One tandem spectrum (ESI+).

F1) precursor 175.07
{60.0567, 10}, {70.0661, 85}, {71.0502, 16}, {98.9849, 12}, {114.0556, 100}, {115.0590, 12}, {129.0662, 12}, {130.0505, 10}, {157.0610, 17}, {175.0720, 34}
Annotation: By mass alone: 157.0610 C6H9N2O3+, 130.0505 C5H8NO3+, 129.0662 C5H9N2O2+, 114.0556 C5H8NO2+. No formula scored well. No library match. Elutes at 820 s.

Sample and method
Mass spectrometer: Q Exactive
Study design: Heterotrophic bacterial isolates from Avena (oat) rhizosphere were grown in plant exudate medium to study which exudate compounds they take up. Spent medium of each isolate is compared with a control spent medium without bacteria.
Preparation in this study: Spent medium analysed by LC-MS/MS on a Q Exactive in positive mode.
This injection: run type: medium control; method: Q Exactive, positive mode, LC-MS/MS; treatment: no bacteria (control); material: spent medium
Project: Avena isolates exudates uptake
Keywords: Avena, isolates, exudates, uptake
MassIVE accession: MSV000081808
